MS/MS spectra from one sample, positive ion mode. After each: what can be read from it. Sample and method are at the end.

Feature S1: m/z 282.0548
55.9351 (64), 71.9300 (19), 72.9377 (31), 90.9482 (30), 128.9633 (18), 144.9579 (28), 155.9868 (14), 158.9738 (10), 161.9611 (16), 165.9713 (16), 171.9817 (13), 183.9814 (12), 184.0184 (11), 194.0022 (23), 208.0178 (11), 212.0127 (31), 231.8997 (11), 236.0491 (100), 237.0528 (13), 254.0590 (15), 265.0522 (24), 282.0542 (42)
Reads as inorganic or metal-containing ion. Eluted at 218 s.

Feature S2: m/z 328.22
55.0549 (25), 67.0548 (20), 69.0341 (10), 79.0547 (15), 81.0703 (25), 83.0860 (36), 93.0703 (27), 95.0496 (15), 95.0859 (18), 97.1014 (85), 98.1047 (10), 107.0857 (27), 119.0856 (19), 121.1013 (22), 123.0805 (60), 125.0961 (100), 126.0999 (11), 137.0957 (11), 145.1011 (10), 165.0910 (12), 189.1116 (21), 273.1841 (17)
Ion formula probably C18H31O5+. The selected precursor is its M+1 isotope peak. Eluted at 219 s.

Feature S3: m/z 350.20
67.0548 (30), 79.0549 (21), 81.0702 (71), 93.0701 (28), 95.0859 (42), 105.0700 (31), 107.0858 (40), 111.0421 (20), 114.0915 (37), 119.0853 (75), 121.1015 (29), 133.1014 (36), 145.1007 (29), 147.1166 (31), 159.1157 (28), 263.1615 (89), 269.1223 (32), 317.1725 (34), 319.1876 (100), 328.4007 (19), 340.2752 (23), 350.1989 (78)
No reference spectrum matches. No formula scored well. Low-mass fragments fit 147.1166 C11H15+, 145.1007 C11H13+, 119.0853 C9H11+, 114.0915 C6H12NO+, 107.0858 C8H11+, 105.0700 C8H9+, 95.0859 C7H11+, 93.0701 C7H9+, 81.0702 C6H9+, 79.0549 C6H7+, 67.0548 C5H7+. Eluted at 219 s.

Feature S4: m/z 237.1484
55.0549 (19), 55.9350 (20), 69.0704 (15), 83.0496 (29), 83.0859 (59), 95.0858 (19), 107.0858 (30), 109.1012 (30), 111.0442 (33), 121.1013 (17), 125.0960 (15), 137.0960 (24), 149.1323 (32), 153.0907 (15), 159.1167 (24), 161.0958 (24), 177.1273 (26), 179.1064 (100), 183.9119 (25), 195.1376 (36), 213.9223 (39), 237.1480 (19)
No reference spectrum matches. No formula scored well. Low-mass fragments fit 159.1167 C12H15+, 149.1323 C11H17+, 137.0960 C9H13O+, 125.0960 C8H13O+, 111.0442 C6H7O2+, 109.1012 C8H13+, 107.0858 C8H11+, 95.0858 C7H11+, 83.0859 C6H11+, 83.0496 C5H7O+, 69.0704 C5H9+, 55.0549 C4H7+. Eluted at 232 s.

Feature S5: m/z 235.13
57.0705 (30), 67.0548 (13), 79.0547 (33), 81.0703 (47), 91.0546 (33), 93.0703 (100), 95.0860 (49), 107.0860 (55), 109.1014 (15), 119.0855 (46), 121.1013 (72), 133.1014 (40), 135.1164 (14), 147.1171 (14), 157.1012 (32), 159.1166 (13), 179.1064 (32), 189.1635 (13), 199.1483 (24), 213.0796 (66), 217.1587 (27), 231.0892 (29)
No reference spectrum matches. No formula scored well. Low-mass fragments fit 109.1014 C8H13+, 107.0860 C8H11+, 95.0860 C7H11+, 93.0703 C7H9+, 81.0703 C6H9+, 79.0547 C6H7+, 67.0548 C5H7+, 57.0705 C4H9+. Eluted at 234 s.

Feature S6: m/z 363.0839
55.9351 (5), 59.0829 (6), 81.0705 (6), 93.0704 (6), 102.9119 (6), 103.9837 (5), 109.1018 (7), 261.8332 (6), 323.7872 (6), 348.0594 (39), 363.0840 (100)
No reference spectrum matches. No formula scored well. Low-mass fragments fit 109.1018 C8H13+, 93.0704 C7H9+, 81.0705 C6H9+. Eluted at 238 s.

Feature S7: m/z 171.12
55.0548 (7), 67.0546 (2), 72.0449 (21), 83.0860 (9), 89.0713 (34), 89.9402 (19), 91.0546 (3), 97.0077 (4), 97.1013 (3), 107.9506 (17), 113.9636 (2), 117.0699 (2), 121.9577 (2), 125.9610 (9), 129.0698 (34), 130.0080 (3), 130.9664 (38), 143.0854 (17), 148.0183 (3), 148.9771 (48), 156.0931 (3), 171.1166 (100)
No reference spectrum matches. No formula scored well. Low-mass fragments fit 97.1013 C7H13+, 89.0713 C3H9N2O+, 83.0860 C6H11+, 55.0548 C4H7+. Eluted at 243 s.

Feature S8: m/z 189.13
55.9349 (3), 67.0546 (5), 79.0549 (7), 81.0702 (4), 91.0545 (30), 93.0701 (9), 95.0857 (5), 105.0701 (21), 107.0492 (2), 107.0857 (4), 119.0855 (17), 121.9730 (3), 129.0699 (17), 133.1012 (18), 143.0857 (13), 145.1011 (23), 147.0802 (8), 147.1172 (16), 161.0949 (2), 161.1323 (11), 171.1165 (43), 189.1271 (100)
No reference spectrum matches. No formula scored well. Low-mass fragments fit 79.0549 C6H7+. Eluted at 244 s.

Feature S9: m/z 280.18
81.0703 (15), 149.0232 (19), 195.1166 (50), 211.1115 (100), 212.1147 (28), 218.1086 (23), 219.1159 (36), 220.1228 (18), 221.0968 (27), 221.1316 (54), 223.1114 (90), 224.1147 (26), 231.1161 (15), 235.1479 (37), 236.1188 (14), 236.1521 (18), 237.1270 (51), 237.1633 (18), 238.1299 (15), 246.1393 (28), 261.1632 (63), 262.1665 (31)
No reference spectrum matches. No formula scored well. Low-mass fragments fit 81.0703 C6H9+. Eluted at 251 s.

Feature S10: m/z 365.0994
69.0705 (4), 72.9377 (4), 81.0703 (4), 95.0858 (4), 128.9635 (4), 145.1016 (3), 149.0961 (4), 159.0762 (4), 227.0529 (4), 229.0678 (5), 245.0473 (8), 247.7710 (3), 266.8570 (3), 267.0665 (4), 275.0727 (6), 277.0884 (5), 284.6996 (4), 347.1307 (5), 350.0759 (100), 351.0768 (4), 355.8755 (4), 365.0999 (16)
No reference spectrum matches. No formula scored well. Eluted at 263 s.

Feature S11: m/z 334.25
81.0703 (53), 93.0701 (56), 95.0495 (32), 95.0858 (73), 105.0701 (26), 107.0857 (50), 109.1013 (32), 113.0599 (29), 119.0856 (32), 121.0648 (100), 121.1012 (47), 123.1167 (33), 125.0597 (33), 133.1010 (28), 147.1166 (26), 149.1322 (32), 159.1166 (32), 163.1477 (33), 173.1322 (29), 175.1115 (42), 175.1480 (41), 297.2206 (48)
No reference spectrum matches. No formula scored well. Low-mass fragments fit 173.1322 C13H17+, 163.1477 C12H19+, 159.1166 C12H15+, 149.1322 C11H17+, 147.1166 C11H15+, 125.0597 C7H9O2+, 123.1167 C9H15+, 121.0648 C8H9O+, 119.0856 C9H11+, 113.0599 C6H9O2+, 109.1013 C8H13+, 107.0857 C8H11+, 105.0701 C8H9+, 95.0858 C7H11+, 95.0495 C6H7O+, 93.0701 C7H9+, 81.0703 C6H9+. Eluted at 275 s.

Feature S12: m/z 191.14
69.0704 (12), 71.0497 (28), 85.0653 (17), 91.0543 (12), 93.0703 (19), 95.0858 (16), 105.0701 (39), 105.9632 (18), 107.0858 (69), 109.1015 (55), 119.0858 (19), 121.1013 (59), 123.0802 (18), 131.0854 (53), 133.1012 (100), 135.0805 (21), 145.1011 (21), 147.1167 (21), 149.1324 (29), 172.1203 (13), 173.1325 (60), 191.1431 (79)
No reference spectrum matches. No formula scored well. Low-mass fragments fit 149.1324 C11H17+, 147.1167 C11H15+, 145.1011 C11H13+, 131.0854 C10H11+, 119.0858 C9H11+, 109.1015 C8H13+, 95.0858 C7H11+, 85.0653 C5H9O+, 71.0497 C4H7O+, 69.0704 C5H9+. Eluted at 296 s.

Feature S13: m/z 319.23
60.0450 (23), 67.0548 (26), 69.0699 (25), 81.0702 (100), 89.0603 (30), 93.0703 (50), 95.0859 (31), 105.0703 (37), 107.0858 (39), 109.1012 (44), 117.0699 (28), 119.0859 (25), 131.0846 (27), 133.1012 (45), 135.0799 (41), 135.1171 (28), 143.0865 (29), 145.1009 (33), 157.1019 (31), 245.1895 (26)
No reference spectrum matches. No formula scored well. Low-mass fragments fit 119.0859 C9H11+, 117.0699 C9H9+, 109.1012 C8H13+, 107.0858 C8H11+, 105.0703 C8H9+, 95.0859 C7H11+, 93.0703 C7H9+, 89.0603 C4H9O2+, 81.0702 C6H9+, 69.0699 C5H9+, 67.0548 C5H7+, 60.0450 C2H6NO+. Commonly read as 89.0603 (polyethylene glycol unit), though other structures fit. Eluted at 300 s.

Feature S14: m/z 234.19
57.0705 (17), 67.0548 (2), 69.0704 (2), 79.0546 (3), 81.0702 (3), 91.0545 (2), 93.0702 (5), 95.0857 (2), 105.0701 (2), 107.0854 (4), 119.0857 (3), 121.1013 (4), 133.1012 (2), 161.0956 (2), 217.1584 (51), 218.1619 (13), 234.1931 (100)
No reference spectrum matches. No formula scored well. Low-mass fragments fit 57.0705 C4H9+. Eluted at 308 s.

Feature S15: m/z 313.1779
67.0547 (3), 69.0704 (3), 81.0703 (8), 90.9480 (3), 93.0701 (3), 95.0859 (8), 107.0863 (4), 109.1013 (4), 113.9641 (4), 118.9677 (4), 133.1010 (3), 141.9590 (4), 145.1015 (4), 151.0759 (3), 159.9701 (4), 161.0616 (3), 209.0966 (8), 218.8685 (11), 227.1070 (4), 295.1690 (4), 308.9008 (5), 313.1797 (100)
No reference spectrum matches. No formula scored well. Low-mass fragments fit 151.0759 C9H11O2+, 145.1015 C11H13+, 109.1013 C8H13+, 107.0863 C8H11+, 95.0859 C7H11+, 93.0701 C7H9+, 81.0703 C6H9+, 69.0704 C5H9+, 67.0547 C5H7+. Eluted at 317 s.

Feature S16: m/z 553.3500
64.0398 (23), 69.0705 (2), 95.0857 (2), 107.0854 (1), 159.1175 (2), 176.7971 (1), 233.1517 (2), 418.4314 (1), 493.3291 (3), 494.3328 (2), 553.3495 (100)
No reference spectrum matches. No formula scored well. Low-mass fragments fit 159.1175 C12H15+, 107.0854 C8H11+, 95.0857 C7H11+, 69.0705 C5H9+. Eluted at 332 s.

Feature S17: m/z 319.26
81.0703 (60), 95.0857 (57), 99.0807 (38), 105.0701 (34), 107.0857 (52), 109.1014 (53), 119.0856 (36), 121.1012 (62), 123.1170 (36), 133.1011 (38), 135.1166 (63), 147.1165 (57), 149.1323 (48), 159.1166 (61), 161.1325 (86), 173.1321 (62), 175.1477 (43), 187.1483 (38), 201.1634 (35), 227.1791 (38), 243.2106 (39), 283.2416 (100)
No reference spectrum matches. No formula scored well. Low-mass fragments fit 123.1170 C9H15+, 119.0856 C9H11+, 109.1014 C8H13+, 107.0857 C8H11+, 105.0701 C8H9+, 99.0807 C6H11O+, 95.0857 C7H11+, 81.0703 C6H9+. Eluted at 347 s.

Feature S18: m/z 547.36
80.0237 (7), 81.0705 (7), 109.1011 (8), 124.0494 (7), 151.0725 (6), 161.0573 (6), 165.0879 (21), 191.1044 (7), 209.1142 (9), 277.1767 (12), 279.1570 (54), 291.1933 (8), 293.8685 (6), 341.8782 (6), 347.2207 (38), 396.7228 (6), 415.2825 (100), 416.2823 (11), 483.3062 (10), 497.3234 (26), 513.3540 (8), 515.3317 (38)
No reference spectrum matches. No formula scored well. Low-mass fragments fit 109.1011 C8H13+, 81.0705 C6H9+. Eluted at 354 s.

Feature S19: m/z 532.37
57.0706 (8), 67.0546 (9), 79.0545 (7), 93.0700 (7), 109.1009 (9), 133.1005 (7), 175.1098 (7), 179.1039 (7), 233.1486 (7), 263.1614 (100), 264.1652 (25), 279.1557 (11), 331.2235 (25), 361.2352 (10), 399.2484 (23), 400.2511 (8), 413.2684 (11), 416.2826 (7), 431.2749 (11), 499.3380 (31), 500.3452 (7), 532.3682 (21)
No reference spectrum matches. No formula scored well. Low-mass fragments fit 109.1009 C8H13+, 93.0700 C7H9+, 79.0545 C6H7+, 67.0546 C5H7+, 57.0706 C4H9+. Eluted at 372 s.

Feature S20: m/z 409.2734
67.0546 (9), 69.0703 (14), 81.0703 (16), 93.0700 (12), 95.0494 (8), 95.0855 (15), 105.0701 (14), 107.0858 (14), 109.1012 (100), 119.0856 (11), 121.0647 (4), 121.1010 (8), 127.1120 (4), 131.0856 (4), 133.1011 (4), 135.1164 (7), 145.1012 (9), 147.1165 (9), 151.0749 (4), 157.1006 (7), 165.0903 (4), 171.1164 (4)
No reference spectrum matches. No formula scored well. Low-mass fragments fit 147.1165 C11H15+, 145.1012 C11H13+, 119.0856 C9H11+, 109.1012 C8H13+, 107.0858 C8H11+, 105.0701 C8H9+, 95.0855 C7H11+, 95.0494 C6H7O+, 93.0700 C7H9+, 81.0703 C6H9+, 69.0703 C5H9+, 67.0546 C5H7+. Eluted at 379 s.

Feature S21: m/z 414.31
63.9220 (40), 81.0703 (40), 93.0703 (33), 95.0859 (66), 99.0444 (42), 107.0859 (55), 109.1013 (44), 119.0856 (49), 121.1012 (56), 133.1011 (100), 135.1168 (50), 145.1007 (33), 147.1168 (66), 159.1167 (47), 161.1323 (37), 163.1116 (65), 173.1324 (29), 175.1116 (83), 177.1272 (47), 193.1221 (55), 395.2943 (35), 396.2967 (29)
Ion formula probably C27H41O3+. The selected precursor is its M+1 isotope peak. Eluted at 381 s.

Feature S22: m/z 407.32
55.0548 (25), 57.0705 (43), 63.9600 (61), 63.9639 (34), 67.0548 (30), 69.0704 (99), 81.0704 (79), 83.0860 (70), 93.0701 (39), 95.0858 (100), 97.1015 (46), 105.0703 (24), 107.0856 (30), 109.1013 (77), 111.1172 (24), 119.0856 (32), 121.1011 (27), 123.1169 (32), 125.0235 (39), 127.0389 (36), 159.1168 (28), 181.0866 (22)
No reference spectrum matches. No formula scored well. Low-mass fragments fit 159.1168 C12H15+, 127.0389 C6H7O3+, 125.0235 C6H5O3+, 123.1169 C9H15+, 119.0856 C9H11+, 111.1172 C8H15+, 109.1013 C8H13+, 107.0856 C8H11+, 105.0703 C8H9+, 97.1015 C7H13+, 95.0858 C7H11+, 93.0701 C7H9+, 83.0860 C6H11+, 81.0704 C6H9+, 69.0704 C5H9+, 67.0548 C5H7+, 57.0705 C4H9+, 55.0548 C4H7+. Eluted at 382 s.

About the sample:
Source: Euphorbiaceae
Instrument: Q-Exactive Plus
Preparation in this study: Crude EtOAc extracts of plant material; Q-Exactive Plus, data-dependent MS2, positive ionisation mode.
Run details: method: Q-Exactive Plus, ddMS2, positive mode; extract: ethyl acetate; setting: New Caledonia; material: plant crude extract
Data set: New Caledonian Euphorbiaceae part1
Keywords: euphorbiaceae, new-caledonia
